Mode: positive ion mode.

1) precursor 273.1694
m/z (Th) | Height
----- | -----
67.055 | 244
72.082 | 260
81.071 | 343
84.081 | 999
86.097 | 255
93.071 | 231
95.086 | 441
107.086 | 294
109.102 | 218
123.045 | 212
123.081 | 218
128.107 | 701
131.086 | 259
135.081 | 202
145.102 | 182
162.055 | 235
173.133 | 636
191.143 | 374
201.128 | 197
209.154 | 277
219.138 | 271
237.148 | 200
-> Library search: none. No confident formula. Losses from the precursor: 2 H2O to 237.148, 3 H2O to 219.138, CH2O2 + H2O to 209.154. Fragments with one fitting formula: 173.133 C13H17+, 145.102 C11H13+, 131.086 C10H11+, 109.102 C8H13+, 107.086 C8H11+, 95.086 C7H11+, 93.071 C7H9+, 86.097 C5H12N+, 84.081 C5H10N+, 81.071 C6H9+, 72.082 C4H10N+, 67.055 C5H7+. Commonly read as 86.097 (leucine or isoleucine immonium), 84.081 (lysine or pipecolate immonium), though other structures fit. Observed at 646 s.

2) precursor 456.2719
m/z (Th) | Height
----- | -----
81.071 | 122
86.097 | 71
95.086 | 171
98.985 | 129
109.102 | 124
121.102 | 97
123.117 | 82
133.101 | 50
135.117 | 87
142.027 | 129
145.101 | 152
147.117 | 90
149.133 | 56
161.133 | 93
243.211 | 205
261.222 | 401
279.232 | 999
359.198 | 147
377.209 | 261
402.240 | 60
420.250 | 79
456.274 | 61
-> Ion formula probably C22H38N3O7+. Another ion of the same compound would help confirm this. Observed at 646 s.
Peak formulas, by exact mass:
- m/z 81.071 C6H9+
- m/z 86.097 C5H12N+
- m/z 95.086 C7H11+
- m/z 109.102 C8H13+
- m/z 121.102 C9H13+
- m/z 123.117 C9H15+
- m/z 133.101 C10H13+
- m/z 135.117 C10H15+
- m/z 142.027 C6H6O4+•
- m/z 145.101 C11H13+
- m/z 147.117 C11H15+
- m/z 149.133 C11H17+
- m/z 161.133 C12H17+
- m/z 243.211 C18H27+
- m/z 261.222 C18H29O+ loss of C4H9N3O6
- m/z 279.232 C18H31O2+ loss of C4H7N3O5
- m/z 359.198 C20H27N2O4+ loss of C2H11NO3
- m/z 377.209 C20H29N2O5+ loss of C2H9NO2
- m/z 402.240 C22H32N3O4+ loss of 3 H2O
- m/z 420.250 C22H34N3O5+ loss of 2 H2O
- m/z 456.274 precursor

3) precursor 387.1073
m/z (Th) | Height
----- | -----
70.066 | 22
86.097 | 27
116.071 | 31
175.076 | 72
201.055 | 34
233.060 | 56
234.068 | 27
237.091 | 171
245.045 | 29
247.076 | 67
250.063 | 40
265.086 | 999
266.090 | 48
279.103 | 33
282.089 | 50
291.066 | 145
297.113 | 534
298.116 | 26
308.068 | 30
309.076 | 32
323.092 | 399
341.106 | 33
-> Tentatively DCA-CC, COc1cc(C2Oc3c(OC)cc(C=CC(=O)O)cc3C2C(=O)O)ccc1O or a related isomer (C20H18O8, [M+H]+). Observed at 647 s.
Candidates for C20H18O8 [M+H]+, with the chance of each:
- 0.08 COc1cc(C=C2C(=O)OC(c3ccc(O)c(OC)c3)C2C(=O)O)ccc1O
- 0.06 COc1cc(C=C(C(=O)O)C(=Cc2ccc(O)c(OC)c2)C(=O)O)ccc1O
- 0.05 DCA-CC, COc1cc(C2Oc3c(OC)cc(C=CC(=O)O)cc3C2C(=O)O)ccc1O
- 0.03 COc1cc(C=C(C(=O)O)c2c(C=CC(=O)O)ccc(OC)c2O)ccc1O
- 0.78 other
Peak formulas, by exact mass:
- m/z 175.076 C11H11O2+
- m/z 233.060 C16H9O2+ loss of C4H10O6
- m/z 237.091 C16H13O2+ loss of C4H6O6
- m/z 247.076 C17H11O2+ loss of C3H8O6
- m/z 265.086 C17H13O3+ loss of C3H6O5
- m/z 291.066 C18H11O4+ loss of C2H8O4
- m/z 297.113 C18H17O4+ loss of C2H2O4
- m/z 323.092 C19H15O5+ loss of CH2O2 + H2O

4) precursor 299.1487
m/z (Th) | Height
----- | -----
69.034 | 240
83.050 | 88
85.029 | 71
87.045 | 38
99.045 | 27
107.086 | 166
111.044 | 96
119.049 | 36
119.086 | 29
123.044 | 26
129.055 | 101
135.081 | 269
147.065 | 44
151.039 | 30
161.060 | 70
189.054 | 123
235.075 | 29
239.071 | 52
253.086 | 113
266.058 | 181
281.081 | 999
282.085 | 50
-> Ion formula probably C15H23O6+. This scan alone may not settle the call. Observed at 649 s.

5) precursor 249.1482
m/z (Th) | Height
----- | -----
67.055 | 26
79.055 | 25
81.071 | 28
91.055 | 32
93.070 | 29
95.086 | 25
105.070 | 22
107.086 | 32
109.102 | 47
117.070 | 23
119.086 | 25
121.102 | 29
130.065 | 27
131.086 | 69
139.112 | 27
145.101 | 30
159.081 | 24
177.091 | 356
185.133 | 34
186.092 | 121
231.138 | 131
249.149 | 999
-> Ion formula probably C15H21O3+. Observed at 650 s.
Peak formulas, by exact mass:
- m/z 67.055 C5H7+ loss of C10H14O3
- m/z 79.055 C6H7+ loss of C9H14O3
- m/z 81.071 C6H9+ loss of C9H12O3
- m/z 91.055 C7H7+ loss of C8H14O3
- m/z 93.070 C7H9+ loss of C8H12O3
- m/z 95.086 C7H11+ loss of C8H10O3
- m/z 105.070 C8H9+ loss of C7H12O3
- m/z 107.086 C8H11+ loss of C7H10O3
- m/z 109.102 C8H13+ loss of C7H8O3
- m/z 117.070 C9H9+ loss of C6H12O3
- m/z 119.086 C9H11+ loss of C6H10O3
- m/z 121.102 C9H13+ loss of C6H8O3
- m/z 131.086 C10H11+ loss of C5H10O3
- m/z 139.112 C9H15O+ loss of C6H6O2
- m/z 145.101 C11H13+ loss of C4H8O3
- m/z 159.081 C11H11O+ loss of C4H10O2
- m/z 177.091 C11H13O2+ loss of C4H8O
- m/z 185.133 C14H17+ loss of CH2O2 + H2O
- m/z 231.138 C15H19O2+ loss of H2O
- m/z 249.149 precursor

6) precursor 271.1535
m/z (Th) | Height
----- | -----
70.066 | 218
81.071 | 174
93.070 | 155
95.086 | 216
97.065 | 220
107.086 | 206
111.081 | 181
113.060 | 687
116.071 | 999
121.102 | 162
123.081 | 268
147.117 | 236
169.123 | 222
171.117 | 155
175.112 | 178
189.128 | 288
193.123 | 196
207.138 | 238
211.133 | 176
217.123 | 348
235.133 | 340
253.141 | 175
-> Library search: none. No confident formula. Losses from the precursor: 2 H2O to 235.133, 3 H2O to 217.123, C2H4O2 to 211.133, CH2O2 + H2O to 207.138. Fragments with one fitting formula: 171.117 C13H15+, 147.117 C11H15+, 121.102 C9H13+, 107.086 C8H11+, 97.065 C6H9O+, 95.086 C7H11+, 93.070 C7H9+, 81.071 C6H9+, 70.066 C4H8N+. Commonly read as 70.066 (proline immonium), though other structures fit. Observed at 651 s.

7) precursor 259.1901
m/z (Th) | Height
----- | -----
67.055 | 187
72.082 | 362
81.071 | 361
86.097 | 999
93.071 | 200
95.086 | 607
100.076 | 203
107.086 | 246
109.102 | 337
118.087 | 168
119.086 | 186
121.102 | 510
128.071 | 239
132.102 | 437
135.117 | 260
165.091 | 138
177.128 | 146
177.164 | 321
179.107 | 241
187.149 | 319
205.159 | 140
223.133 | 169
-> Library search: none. No confident formula. Losses from the precursor: 3 H2O to 205.159. Fragments with one fitting formula: 109.102 C8H13+, 95.086 C7H11+, 86.097 C5H12N+, 81.071 C6H9+, 72.082 C4H10N+, 67.055 C5H7+. Commonly read as 86.097 (leucine or isoleucine immonium), though other structures fit. Observed at 651 s.

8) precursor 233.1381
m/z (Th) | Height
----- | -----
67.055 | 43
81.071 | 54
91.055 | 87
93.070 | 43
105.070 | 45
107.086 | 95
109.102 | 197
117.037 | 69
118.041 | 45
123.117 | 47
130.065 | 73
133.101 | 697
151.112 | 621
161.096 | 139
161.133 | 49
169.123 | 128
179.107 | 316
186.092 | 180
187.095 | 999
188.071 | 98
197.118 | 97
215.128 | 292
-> The ion is C11H21O5+. Observed at 652 s.
Peak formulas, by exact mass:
- m/z 67.055 C5H7+ loss of C6H14O5
- m/z 81.071 C6H9+ loss of C5H12O5
- m/z 91.055 C7H7+ loss of C4H14O5
- m/z 93.070 C7H9+ loss of C4H12O5
- m/z 105.070 C8H9+ loss of C3H12O5
- m/z 107.086 C8H11+ loss of C3H10O5
- m/z 109.102 C8H13+ loss of C3H8O5
- m/z 123.117 C9H15+ loss of C2H6O5
- m/z 133.101 C10H13+ loss of CH8O5
- m/z 151.112 C10H15O+ loss of CH6O4
- m/z 161.096 C11H13O+ loss of H8O4
- m/z 169.123 C10H17O2+ loss of CH2O2 + H2O
- m/z 179.107 C11H15O2+ loss of 3 H2O
- m/z 197.118 C11H17O3+ loss of 2 H2O
- m/z 215.128 C11H19O4+ loss of H2O

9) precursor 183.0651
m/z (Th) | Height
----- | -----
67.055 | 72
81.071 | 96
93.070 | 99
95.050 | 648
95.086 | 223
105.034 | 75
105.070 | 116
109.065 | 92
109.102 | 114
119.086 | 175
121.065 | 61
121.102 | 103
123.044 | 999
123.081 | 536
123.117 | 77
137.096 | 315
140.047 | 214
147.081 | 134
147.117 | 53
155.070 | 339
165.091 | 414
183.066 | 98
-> Tentatively Syringaldehyde, COc1cc(C=O)cc(OC)c1O or a related isomer (C9H10O4, [M+H]+). Observed at 652 s.
Candidates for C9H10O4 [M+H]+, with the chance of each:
- 0.12 Syringaldehyde, COc1cc(C=O)cc(OC)c1O
- 0.88 other
Peak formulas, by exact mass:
- m/z 67.055 C5H7+ loss of C4H4O4
- m/z 81.071 C6H9+ loss of C3H2O4
- m/z 93.070 C7H9+ loss of C2H2O4
- m/z 95.050 C6H7O+ loss of C3H4O3
- m/z 95.086 C7H11+ loss of C2O4
- m/z 105.034 C7H5O+ loss of C2H6O3
- m/z 105.070 C8H9+ loss of CH2O4
- m/z 109.065 C7H9O+ loss of C2H2O3
- m/z 121.065 C8H9O+ loss of CH2O3
- m/z 123.044 C7H7O2+ loss of C2H4O2
- m/z 140.047 C7H8O3+•
- m/z 155.070 C8H11O3+ loss of CO
- m/z 183.066 precursor

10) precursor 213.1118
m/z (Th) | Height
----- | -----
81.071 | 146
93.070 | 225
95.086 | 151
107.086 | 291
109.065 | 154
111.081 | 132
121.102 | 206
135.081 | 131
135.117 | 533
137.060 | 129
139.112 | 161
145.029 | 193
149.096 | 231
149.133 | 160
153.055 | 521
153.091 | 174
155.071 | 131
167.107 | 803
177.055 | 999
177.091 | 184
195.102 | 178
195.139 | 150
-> C11H17O4+; most likely C11H16O4 as [M+H]+. No structure assigned. Observed at 652 s.
Peak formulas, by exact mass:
- m/z 81.071 C6H9+ loss of C5H8O4
- m/z 93.070 C7H9+ loss of C4H8O4
- m/z 95.086 C7H11+ loss of C4H6O4
- m/z 107.086 C8H11+ loss of C3H6O4
- m/z 109.065 C7H9O+ loss of C4H8O3
- m/z 111.081 C7H11O+ loss of C4H6O3
- m/z 121.102 C9H13+ loss of C2H4O4
- m/z 135.081 C9H11O+ loss of C2H6O3
- m/z 135.117 C10H15+ loss of CH2O4
- m/z 137.060 C8H9O2+ loss of C3H8O2
- m/z 139.112 C9H15O+ loss of C2H2O3
- m/z 149.096 C10H13O+ loss of CH2O2 + H2O
- m/z 153.055 C8H9O3+ loss of C3H8O
- m/z 153.091 C9H13O2+ loss of C2H4O2
- m/z 155.071 C8H11O3+ loss of C3H6O
- m/z 167.107 C10H15O2+ loss of CH2O2
- m/z 177.091 C11H13O2+ loss of 2 H2O
- m/z 195.102 C11H15O3+ loss of H2O

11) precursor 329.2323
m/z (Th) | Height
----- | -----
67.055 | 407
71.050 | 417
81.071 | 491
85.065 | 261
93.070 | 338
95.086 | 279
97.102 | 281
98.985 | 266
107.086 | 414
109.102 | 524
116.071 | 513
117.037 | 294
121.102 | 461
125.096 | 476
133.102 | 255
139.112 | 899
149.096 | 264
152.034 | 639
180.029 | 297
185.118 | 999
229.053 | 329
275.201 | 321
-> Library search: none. No confident formula. Losses from the precursor: 3 H2O to 275.201. Fragments with one fitting formula: 121.102 C9H13+, 116.071 C5H10NO2+, 109.102 C8H13+, 107.086 C8H11+, 97.102 C7H13+, 95.086 C7H11+, 93.070 C7H9+, 85.065 C5H9O+, 81.071 C6H9+, 71.050 C4H7O+, 67.055 C5H7+. Observed at 653 s.

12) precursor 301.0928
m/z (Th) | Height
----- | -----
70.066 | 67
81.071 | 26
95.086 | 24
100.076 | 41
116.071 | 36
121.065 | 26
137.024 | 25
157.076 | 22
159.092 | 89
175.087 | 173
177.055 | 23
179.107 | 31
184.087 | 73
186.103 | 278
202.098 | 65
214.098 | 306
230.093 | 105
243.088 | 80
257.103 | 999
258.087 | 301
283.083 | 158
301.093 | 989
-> Tentatively 2-(7,8-dimethyl-2,4-dioxobenzo[g]pteridin-10-yl)acetic acid, Cc1cc2nc3c(=O)[nH]c(=O)nc-3n(CC(=O)O)c2cc1C or a related isomer (C14H12N4O4, [M+H]+). Observed at 653 s.
Candidates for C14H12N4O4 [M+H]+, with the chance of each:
- 0.33 2-(7,8-dimethyl-2,4-dioxobenzo[g]pteridin-10-yl)acetic acid, Cc1cc2nc3c(=O)[nH]c(=O)nc-3n(CC(=O)O)c2cc1C
- 0.67 other
Peak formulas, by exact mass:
- m/z 70.066 C4H8N+
- m/z 159.092 C10H11N2+ loss of C4H2N2O4
- m/z 175.087 C10H11N2O+ loss of C4H2N2O3
- m/z 184.087 C11H10N3+ loss of C3H3NO4
- m/z 186.103 C11H12N3+ loss of C3HNO4
- m/z 202.098 C11H12N3O+ loss of C3HNO3
- m/z 214.098 C12H12N3O+ loss of C2HNO3
- m/z 230.093 C12H12N3O2+ loss of C2HNO2
- m/z 243.088 C12H11N4O2+ loss of C2H2O2
- m/z 257.103 C13H13N4O2+ loss of CO2
- m/z 258.087 C13H12N3O3+ loss of HNCO
- m/z 283.083 C14H11N4O3+ loss of H2O
- m/z 301.093 precursor

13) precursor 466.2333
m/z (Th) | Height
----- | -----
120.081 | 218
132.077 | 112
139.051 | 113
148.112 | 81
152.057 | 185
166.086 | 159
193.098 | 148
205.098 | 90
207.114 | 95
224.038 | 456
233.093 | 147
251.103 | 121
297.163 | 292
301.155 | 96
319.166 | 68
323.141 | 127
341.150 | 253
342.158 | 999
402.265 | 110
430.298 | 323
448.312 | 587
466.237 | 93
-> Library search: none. No confident formula. Fragments with one fitting formula: 148.112 C10H14N+, 139.051 C6H7N2O2+, 120.081 C8H10N+. Commonly read as 120.081 (phenylalanine immonium), though other structures fit. Observed at 654 s.

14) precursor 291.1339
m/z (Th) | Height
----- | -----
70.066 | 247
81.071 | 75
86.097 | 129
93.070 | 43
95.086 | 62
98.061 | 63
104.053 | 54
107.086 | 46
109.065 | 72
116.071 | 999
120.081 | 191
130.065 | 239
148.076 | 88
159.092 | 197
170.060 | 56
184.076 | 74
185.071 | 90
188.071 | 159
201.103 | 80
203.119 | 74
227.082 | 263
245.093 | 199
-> C15H19N2O4+; most likely C15H18N2O4 as [M+H]+. No structure assigned. This scan alone may not settle the call. Observed at 654 s.
Peak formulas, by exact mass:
- m/z 70.066 C4H8N+
- m/z 81.071 C6H9+
- m/z 86.097 C5H12N+
- m/z 93.070 C7H9+ loss of C8H10N2O4
- m/z 95.086 C7H11+ loss of C8H8N2O4
- m/z 98.061 C5H8NO+ loss of C10H11NO3
- m/z 107.086 C8H11+ loss of C7H8N2O4
- m/z 109.065 C7H9O+ loss of C8H10N2O3
- m/z 116.071 C5H10NO2+ loss of C10H9NO2
- m/z 120.081 C8H10N+ loss of C7H9NO4
- m/z 130.065 C9H8N+ loss of C6H11NO4
- m/z 148.076 C9H10NO+ loss of C6H9NO3
- m/z 159.092 C10H11N2+ loss of C5H8O4
- m/z 170.060 C11H8NO+ loss of C4H11NO3
- m/z 184.076 C12H10NO+ loss of C3H9NO3
- m/z 185.071 C11H9N2O+ loss of C4H10O3
- m/z 188.071 C11H10NO2+ loss of C4H9NO2
- m/z 201.103 C12H13N2O+ loss of C3H6O3
- m/z 203.119 C12H15N2O+ loss of C3H4O3
- m/z 227.082 C13H11N2O2+ loss of C2H8O2
- m/z 245.093 C13H13N2O3+ loss of C2H6O

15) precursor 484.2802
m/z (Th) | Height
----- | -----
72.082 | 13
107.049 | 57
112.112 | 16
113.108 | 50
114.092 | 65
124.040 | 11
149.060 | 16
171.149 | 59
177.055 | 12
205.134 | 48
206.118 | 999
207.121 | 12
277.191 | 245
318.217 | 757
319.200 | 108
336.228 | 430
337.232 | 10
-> Tentatively CC(=O)NCCCCN(CCCNC(=O)CCc1ccc(O)cc1)C(=O)CCc1ccc(O)cc1 (C27H37N3O5, [M+H]+). Observed at 654 s.
Candidates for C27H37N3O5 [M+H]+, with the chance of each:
- 0.52 CC(=O)NCCCCN(CCCNC(=O)CCc1ccc(O)cc1)C(=O)CCc1ccc(O)cc1
- 0.48 other
Peak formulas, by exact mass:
- m/z 107.049 C7H7O+
- m/z 113.108 C6H13N2+
- m/z 114.092 C6H12NO+
- m/z 171.149 C9H19N2O+
- m/z 205.134 C12H17N2O+
- m/z 206.118 C12H16NO2+
- m/z 277.191 C16H25N2O2+
- m/z 318.217 C18H28N3O2+ loss of C9H10O3
- m/z 336.228 C18H30N3O3+ loss of C9H8O2

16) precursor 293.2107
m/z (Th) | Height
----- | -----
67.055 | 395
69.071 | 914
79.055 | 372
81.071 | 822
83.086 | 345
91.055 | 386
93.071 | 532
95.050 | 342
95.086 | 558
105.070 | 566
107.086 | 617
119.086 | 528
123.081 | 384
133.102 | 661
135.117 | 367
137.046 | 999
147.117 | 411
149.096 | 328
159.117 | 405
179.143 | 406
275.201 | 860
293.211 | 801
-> The ion is C18H29O3+. Observed at 654 s.
Peak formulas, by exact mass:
- m/z 67.055 C5H7+
- m/z 69.071 C5H9+
- m/z 79.055 C6H7+
- m/z 81.071 C6H9+
- m/z 83.086 C6H11+
- m/z 91.055 C7H7+
- m/z 93.071 C7H9+
- m/z 95.050 C6H7O+ loss of C12H22O2
- m/z 95.086 C7H11+ loss of C11H18O3
- m/z 105.070 C8H9+ loss of C10H20O3
- m/z 107.086 C8H11+ loss of C10H18O3
- m/z 119.086 C9H11+ loss of C9H18O3
- m/z 123.081 C8H11O+ loss of C10H18O2
- m/z 133.102 C10H13+ loss of C8H16O3
- m/z 135.117 C10H15+ loss of C8H14O3
- m/z 147.117 C11H15+ loss of C7H14O3
- m/z 149.096 C10H13O+ loss of C8H16O2
- m/z 159.117 C12H15+ loss of C6H14O3
- m/z 179.143 C12H19O+ loss of C6H10O2
- m/z 275.201 C18H27O2+ loss of H2O
- m/z 293.211 precursor

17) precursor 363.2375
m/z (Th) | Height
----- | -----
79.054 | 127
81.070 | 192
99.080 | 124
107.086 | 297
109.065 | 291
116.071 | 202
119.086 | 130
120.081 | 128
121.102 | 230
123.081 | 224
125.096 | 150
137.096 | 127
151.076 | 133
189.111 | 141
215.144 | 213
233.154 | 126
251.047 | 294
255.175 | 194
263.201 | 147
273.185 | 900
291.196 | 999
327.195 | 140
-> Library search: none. No confident formula. Fragments with one fitting formula: 121.102 C9H13+, 120.081 C8H10N+, 119.086 C9H11+, 116.071 C5H10NO2+, 107.086 C8H11+, 81.070 C6H9+, 79.054 C6H7+. Observed at 654 s.

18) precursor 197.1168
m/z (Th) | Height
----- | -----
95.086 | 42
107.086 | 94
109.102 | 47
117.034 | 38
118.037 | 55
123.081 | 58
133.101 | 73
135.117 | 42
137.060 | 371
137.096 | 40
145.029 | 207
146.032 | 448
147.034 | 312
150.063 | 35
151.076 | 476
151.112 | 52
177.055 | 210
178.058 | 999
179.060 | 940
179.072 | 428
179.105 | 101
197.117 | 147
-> Ion formula probably C11H17O3+. Much of the strong signal is not assigned to this ion. Observed at 654 s.

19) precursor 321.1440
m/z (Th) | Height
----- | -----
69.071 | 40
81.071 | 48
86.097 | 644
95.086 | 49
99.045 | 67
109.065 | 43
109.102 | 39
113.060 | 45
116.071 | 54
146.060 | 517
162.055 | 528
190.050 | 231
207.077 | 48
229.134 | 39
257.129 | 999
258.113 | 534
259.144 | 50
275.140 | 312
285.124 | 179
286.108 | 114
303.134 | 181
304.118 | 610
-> Ion formula probably C16H21N2O5+. Another ion of the same compound would help confirm this. Observed at 655 s.
Peak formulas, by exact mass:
- m/z 69.071 C5H9+
- m/z 81.071 C6H9+
- m/z 86.097 C5H12N+
- m/z 95.086 C7H11+
- m/z 99.045 C5H7O2+
- m/z 109.065 C7H9O+
- m/z 113.060 C6H9O2+
- m/z 116.071 C5H10NO2+
- m/z 146.060 C9H8NO+ loss of C7H13NO4
- m/z 162.055 C9H8NO2+ loss of C7H13NO3
- m/z 190.050 C10H8NO3+ loss of C6H13NO2
- m/z 207.077 C10H11N2O3+ loss of C6H10O2
- m/z 257.129 C15H17N2O2+ loss of CH2O2 + H2O
- m/z 258.113 C15H16NO3+ loss of CH5NO2
- m/z 259.144 C15H19N2O2+ loss of CH2O3
- m/z 275.140 C15H19N2O3+ loss of CH2O2
- m/z 285.124 C16H17N2O3+ loss of 2 H2O
- m/z 286.108 C16H16NO4+ loss of H2O + NH3
- m/z 303.134 C16H19N2O4+ loss of H2O
- m/z 304.118 C16H18NO5+ loss of NH3

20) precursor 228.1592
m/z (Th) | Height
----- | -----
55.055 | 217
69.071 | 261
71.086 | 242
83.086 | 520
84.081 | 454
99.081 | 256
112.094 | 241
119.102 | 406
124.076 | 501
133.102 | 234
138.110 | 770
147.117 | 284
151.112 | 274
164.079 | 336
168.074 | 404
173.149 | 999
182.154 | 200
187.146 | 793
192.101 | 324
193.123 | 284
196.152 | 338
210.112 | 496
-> Ion formula probably C12H22NO3+. This scan alone may not settle the call. Observed at 655 s.

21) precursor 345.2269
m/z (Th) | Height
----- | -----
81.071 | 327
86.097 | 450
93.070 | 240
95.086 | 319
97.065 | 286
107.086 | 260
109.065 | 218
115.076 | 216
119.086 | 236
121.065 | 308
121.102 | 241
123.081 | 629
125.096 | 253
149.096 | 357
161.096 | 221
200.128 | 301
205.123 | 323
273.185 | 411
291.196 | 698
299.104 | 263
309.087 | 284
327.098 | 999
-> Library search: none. No confident formula. Losses from the precursor: 3 H2O to 291.196. Fragments with one fitting formula: 121.102 C9H13+, 119.086 C9H11+, 107.086 C8H11+, 97.065 C6H9O+, 95.086 C7H11+, 93.070 C7H9+, 86.097 C5H12N+, 81.071 C6H9+. Commonly read as 86.097 (leucine or isoleucine immonium), though other structures fit. Observed at 656 s.

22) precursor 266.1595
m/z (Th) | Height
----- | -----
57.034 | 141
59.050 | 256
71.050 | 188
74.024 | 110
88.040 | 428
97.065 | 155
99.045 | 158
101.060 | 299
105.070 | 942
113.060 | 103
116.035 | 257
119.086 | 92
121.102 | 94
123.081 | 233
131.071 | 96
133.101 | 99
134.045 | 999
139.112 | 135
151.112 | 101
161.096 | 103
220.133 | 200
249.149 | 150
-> The ion is C11H24NO6+. This scan alone may not settle the call. Observed at 657 s.
Peak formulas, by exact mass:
- m/z 57.034 C3H5O+
- m/z 59.050 C3H7O+
- m/z 71.050 C4H7O+ loss of C7H17NO5
- m/z 97.065 C6H9O+ loss of C5H15NO5
- m/z 99.045 C5H7O2+ loss of C6H17NO4
- m/z 101.060 C5H9O2+ loss of C6H15NO4
- m/z 105.070 C8H9+ loss of C3H15NO6
- m/z 113.060 C6H9O2+ loss of C5H15NO4
- m/z 119.086 C9H11+ loss of C2H13NO6
- m/z 121.102 C9H13+ loss of C2H11NO6
- m/z 123.081 C8H11O+ loss of C3H13NO5
- m/z 131.071 C6H11O3+ loss of C5H13NO3
- m/z 133.101 C10H13+ loss of CH11NO6
- m/z 139.112 C9H15O+ loss of C2H9NO5
- m/z 151.112 C10H15O+ loss of CH9NO5

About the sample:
Source: Mus musculus
MS platform: Q-Exactive
Study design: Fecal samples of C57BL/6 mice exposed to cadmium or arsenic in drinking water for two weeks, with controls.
Run details: material: feces; time: 2 weeks exposure; strain: C57BL/6; method: nanoLC Q-Exactive positive DDA; medium: drinking water
Dataset: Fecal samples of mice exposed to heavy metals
